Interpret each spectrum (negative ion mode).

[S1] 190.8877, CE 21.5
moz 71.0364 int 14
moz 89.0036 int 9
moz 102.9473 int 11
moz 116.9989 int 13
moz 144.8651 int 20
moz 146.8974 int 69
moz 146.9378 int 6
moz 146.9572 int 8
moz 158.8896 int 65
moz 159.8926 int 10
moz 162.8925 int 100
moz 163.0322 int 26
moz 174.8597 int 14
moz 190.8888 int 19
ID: Likely inorganic or metal-containing ion. Estimated probability 0.80. The spectrum may be mixed. tR 1793 s.

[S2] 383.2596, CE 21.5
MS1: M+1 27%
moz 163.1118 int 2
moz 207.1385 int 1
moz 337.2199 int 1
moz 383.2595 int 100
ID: C25H35O3-; most likely C25H36O3 as [M-H]-. No structure assigned. Likely class: Benzene and substituted derivatives. A better scan would help confirm this. Estimated probability 0.92. tR 1794 s.
Peak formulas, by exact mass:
- 163.1118 = C11H15O-
- 207.1385 = C13H19O2-
- 383.2595 = precursor

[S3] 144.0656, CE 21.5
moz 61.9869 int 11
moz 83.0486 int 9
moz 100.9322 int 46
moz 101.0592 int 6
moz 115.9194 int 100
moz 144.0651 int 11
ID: Likely inorganic or metal-containing ion. Estimated probability 0.80. tR 1795 s.

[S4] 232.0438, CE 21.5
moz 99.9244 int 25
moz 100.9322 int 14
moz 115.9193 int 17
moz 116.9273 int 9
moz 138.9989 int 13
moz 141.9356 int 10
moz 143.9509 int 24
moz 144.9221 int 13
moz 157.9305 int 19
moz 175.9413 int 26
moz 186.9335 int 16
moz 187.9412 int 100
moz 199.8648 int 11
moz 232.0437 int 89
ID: Likely inorganic or metal-containing ion. Estimated probability 0.80. The spectrum may be mixed. tR 1795 s.

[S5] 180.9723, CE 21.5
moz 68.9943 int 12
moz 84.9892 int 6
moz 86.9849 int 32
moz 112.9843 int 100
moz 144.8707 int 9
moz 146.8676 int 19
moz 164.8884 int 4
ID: Likely inorganic or metal-containing ion. Estimated probability 0.80. The spectrum may be mixed. tR 1796 s.

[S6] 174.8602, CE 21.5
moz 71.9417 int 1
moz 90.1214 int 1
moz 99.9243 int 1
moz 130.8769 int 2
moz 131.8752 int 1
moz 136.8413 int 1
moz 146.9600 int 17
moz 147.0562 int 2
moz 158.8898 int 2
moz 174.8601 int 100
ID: Likely inorganic or metal-containing ion. Estimated probability 0.80. tR 1796 s.

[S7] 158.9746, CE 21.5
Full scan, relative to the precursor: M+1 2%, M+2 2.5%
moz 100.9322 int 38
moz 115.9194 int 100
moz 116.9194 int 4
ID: Likely inorganic or metal-containing ion. Estimated probability 0.80. tR 1797 s.

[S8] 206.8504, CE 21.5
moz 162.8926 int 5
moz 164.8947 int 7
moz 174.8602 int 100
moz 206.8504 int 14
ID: Likely inorganic or metal-containing ion. Estimated probability 0.80. tR 1797 s.

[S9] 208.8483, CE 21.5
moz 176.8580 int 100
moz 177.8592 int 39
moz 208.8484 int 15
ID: Likely inorganic or metal-containing ion. Estimated probability 0.80. tR 1797 s.

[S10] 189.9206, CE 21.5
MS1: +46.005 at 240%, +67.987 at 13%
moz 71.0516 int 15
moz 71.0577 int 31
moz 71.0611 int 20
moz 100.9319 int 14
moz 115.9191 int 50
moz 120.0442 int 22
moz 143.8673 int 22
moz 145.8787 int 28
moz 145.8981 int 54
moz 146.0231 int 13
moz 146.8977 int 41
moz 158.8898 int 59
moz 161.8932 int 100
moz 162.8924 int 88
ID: Likely inorganic or metal-containing ion. Estimated probability 0.80. tR 1798 s.

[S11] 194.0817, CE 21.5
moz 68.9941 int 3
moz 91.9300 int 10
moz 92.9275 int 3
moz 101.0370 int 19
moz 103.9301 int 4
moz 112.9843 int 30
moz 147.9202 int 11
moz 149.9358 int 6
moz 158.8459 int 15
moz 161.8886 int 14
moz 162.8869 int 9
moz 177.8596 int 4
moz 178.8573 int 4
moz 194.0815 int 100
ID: Likely inorganic or metal-containing ion. A better scan would help confirm this. Estimated probability 0.78. The spectrum may be mixed. tR 1799 s.

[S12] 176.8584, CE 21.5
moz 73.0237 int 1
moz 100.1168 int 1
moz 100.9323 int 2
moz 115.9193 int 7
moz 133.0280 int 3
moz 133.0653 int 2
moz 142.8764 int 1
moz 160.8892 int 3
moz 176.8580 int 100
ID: Likely inorganic or metal-containing ion. A better scan would help confirm this. Estimated probability 0.78. tR 1800 s.

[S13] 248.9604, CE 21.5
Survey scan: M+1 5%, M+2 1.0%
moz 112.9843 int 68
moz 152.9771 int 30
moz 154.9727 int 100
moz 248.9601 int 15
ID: Likely inorganic or metal-containing ion. Estimated probability 0.80. tR 1800 s.

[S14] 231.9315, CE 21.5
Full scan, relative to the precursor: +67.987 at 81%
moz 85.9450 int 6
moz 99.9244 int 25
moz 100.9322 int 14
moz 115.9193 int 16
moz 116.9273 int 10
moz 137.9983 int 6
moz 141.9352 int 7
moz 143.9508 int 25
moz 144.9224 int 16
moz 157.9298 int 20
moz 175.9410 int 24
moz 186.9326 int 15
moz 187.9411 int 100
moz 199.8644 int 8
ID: Likely inorganic or metal-containing ion. Estimated probability 0.80. tR 1802 s.

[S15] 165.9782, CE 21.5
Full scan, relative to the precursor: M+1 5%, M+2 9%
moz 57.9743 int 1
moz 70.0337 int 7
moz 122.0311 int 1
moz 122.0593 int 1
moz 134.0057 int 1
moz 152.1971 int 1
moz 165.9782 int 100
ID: Likely inorganic or metal-containing ion. A better scan would help confirm this. Estimated probability 0.78. tR 1802 s.

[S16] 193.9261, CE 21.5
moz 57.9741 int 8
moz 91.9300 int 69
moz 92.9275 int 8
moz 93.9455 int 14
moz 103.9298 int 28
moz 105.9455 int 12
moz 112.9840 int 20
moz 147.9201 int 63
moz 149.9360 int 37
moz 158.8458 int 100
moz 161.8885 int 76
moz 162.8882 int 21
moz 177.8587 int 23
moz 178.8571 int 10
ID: Likely inorganic or metal-containing ion. Estimated probability 0.80. The spectrum may be mixed. tR 1802 s.

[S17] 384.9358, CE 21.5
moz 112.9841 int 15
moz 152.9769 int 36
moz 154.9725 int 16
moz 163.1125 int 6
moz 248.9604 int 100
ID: Likely inorganic or metal-containing ion. Estimated probability 0.80. The spectrum may be mixed. tR 1802 s.

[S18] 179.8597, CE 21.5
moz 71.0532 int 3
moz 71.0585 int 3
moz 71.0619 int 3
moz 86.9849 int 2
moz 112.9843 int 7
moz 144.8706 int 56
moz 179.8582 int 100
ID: Likely inorganic or metal-containing ion. Estimated probability 0.80. The spectrum may be mixed. tR 1803 s.

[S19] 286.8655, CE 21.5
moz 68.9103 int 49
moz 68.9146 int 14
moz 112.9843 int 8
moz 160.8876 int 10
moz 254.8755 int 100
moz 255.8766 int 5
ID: Likely inorganic or metal-containing ion. A better scan would help confirm this. Estimated probability 0.78. tR 1804 s.

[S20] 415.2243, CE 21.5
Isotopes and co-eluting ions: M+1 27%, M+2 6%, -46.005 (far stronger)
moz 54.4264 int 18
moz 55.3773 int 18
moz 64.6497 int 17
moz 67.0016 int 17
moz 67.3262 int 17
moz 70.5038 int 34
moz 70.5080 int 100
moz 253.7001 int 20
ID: Tentative composition C23H31N2O5-. A better scan would help confirm this. Much of the strong signal is not assigned to this ion. tR 1805 s.

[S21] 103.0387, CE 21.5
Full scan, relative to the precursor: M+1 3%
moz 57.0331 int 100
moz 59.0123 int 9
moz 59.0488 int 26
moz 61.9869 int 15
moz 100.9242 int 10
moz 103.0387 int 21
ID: Neutral losses: CO2 to 59.0488, CH2O2 to 57.0331. tR 1805 s.

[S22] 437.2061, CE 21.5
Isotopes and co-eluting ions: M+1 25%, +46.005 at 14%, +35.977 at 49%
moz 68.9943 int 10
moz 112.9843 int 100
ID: Tentative composition C23H30N2NaO5-. Another ion of the same compound would help confirm this. tR 1806 s.

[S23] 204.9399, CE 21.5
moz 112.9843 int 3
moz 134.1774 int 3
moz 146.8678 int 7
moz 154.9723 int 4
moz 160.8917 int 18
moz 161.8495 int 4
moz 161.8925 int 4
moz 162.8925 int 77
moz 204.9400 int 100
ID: Likely inorganic or metal-containing ion. Estimated probability 0.80. tR 1806 s.

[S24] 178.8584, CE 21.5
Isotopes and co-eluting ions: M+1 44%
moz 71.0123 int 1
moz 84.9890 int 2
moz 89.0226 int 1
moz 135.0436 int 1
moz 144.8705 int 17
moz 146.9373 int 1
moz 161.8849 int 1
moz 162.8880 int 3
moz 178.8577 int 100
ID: Likely inorganic or metal-containing ion. Estimated probability 0.80. tR 1807 s.

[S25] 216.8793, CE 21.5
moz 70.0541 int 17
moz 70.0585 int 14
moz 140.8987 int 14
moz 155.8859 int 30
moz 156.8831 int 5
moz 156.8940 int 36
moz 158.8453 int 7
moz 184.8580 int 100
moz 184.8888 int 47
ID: Likely inorganic or metal-containing ion. Estimated probability 0.80. The spectrum may be mixed. tR 1808 s.

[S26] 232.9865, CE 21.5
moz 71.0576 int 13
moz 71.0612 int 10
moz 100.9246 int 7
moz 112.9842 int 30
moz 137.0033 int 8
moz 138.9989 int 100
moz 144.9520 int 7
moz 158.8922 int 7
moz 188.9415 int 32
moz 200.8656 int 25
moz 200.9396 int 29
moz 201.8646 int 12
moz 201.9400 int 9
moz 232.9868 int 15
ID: Likely inorganic or metal-containing ion. Estimated probability 0.80. The spectrum may be mixed. tR 1808 s.

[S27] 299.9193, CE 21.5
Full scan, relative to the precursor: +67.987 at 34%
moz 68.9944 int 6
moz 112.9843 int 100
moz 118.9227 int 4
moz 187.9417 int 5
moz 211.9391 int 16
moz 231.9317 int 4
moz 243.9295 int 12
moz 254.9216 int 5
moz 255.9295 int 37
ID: Likely inorganic or metal-containing ion. Estimated probability 0.80. tR 1809 s.

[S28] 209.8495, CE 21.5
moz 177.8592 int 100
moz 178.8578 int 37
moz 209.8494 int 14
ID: Likely inorganic or metal-containing ion. Estimated probability 0.80. tR 1809 s.

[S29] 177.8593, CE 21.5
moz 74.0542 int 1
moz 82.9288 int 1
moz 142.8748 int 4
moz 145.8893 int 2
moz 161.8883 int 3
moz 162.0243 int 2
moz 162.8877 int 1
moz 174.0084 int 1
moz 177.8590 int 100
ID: Likely inorganic or metal-containing ion. Estimated probability 0.80. tR 1809 s.

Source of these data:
Source: Solanum lycopersicum
MS platform: Thermo Q Exactive Plus Orbitrap
Preparation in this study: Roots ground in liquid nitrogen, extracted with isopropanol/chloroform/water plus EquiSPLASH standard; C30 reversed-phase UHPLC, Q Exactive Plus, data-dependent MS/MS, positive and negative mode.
Strain: Moneymaker
Treatment: control (no waterlogging)
Material: roots
Extract: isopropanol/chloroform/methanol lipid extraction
Method: C30 reversed phase, negative mode
Project: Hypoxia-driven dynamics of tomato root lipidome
